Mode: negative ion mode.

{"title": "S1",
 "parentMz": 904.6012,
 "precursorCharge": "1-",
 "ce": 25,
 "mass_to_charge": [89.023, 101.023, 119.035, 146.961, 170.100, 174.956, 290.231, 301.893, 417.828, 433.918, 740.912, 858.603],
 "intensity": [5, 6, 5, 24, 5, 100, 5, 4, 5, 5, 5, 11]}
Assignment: Composition C47H86NO15-; not identified further. A better scan would help confirm this. Much of the strong signal is not assigned to this ion. The spectrum may be mixed. Retention 8.2 min.

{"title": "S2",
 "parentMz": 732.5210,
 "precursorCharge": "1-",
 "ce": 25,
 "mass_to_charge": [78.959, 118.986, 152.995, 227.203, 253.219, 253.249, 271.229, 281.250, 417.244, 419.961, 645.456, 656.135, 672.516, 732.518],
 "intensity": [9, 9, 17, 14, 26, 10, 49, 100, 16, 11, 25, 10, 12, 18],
 "label": ["O3P-", "", "C3H6O5P-", "C14H27O2-", "C16H29O2-", "", "C16H31O3-", "C18H33O2-", "", "", "C38H64NO5P-•", "", "", "C39H75NO9P- precursor"]}
Assignment: Tentative composition C39H75NO9P-. This ion alone may not settle the call. The spectrum may be mixed. Retention 8.2 min.

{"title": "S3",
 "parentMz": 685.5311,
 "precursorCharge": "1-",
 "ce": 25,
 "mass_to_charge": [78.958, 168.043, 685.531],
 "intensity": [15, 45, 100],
 "label": ["", "C4H11NO4P-", "C38H74N2O6P- precursor"]}
Assignment: Ion C38H74N2O6P-, likely [M-H]- of C38H75N2O6P; structure open. Retention 8.3 min.

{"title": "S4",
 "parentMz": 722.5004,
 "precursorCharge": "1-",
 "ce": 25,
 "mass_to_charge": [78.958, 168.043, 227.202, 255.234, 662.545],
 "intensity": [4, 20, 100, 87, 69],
 "label": ["", "C4H11NO4P-", "C14H27O2-", "C16H31O2-", ""]}
Assignment: Tentatively the lipid PC 28:0 (C36H72NO8P, [M+HCOO]-). Retention 8.3 min.

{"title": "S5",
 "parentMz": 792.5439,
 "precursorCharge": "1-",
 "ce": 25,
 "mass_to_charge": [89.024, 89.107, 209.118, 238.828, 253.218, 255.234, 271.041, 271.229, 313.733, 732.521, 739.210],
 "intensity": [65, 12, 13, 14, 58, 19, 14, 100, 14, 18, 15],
 "label": ["C3H5O3-", "", "C12H17O3-", "", "C16H29O2-", "C16H31O2-", "", "C16H31O3-", "", "C39H75NO9P- (loss of C2H4O2)", ""]}
Assignment: Ion C41H79NO11P-, likely [M+HCOO]- of C40H78NO9P; structure open. Retention 8.1 min.

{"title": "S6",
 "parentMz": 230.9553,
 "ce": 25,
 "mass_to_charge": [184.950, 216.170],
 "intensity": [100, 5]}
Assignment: Likely inorganic or metal-containing ion. Retention 8.1 min.

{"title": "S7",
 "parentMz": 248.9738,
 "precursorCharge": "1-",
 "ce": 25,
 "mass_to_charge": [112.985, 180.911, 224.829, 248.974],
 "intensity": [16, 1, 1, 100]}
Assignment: Likely inorganic or metal-containing ion. Retention 8.2 min.

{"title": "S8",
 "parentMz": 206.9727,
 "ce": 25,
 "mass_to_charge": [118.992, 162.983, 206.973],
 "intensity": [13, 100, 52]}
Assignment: Likely inorganic or metal-containing ion. Retention 8.2 min.

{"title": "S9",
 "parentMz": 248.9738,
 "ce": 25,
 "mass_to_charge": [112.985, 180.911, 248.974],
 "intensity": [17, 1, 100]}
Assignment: Likely inorganic or metal-containing ion. Retention 8.1 min.

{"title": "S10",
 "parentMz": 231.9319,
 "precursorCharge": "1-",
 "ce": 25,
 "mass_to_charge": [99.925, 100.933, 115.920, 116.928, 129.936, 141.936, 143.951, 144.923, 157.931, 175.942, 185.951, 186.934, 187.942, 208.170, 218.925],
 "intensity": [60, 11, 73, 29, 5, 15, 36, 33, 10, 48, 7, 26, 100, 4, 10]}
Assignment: Likely inorganic or metal-containing ion. Retention 8.2 min.

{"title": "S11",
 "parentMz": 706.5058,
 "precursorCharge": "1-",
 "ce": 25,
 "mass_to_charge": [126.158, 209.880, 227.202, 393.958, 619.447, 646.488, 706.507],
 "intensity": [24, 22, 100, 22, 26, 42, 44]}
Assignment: Tentative composition C37H73NO9P-. A better scan would help confirm this. Retention 8.3 min.

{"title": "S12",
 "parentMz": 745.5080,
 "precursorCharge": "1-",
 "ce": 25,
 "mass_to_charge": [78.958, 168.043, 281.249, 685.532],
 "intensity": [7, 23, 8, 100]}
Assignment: Tentative composition C40H74O10P-. A better scan would help confirm this. The spectrum may be mixed. Retention 8.2 min.

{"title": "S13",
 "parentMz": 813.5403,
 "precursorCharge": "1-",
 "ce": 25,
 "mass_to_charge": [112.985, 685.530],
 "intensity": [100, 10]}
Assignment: Composition C41H79N2NaO10P-; not identified further. This ion alone may not settle the call. Retention 8.1 min.

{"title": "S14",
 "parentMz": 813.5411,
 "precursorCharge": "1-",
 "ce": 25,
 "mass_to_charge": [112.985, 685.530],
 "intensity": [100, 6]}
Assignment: Tentative composition C41H79N2NaO10P-. This ion alone may not settle the call. Retention 8.2 min.

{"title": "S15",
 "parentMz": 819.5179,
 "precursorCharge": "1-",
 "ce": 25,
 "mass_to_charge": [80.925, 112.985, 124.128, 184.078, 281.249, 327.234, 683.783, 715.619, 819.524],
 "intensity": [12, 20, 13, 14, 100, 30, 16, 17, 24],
 "label": ["", "", "", "", "C18H33O2-", "C22H31O2-", "", "", "C46H76O10P- precursor"]}
Assignment: Tentative composition C46H76O10P-. Retention 8.3 min.

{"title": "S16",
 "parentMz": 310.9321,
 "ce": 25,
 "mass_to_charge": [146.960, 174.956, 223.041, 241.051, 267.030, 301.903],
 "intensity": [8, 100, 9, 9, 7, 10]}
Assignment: Likely inorganic or metal-containing ion. Retention 8.1 min.

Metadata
Species: Homo sapiens
MS platform: ABI Sciex 6600 TripleTOF
Genotype: circLARP2 knockout
Strain: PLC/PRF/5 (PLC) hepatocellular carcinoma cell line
Material: Cultured cells
Sample: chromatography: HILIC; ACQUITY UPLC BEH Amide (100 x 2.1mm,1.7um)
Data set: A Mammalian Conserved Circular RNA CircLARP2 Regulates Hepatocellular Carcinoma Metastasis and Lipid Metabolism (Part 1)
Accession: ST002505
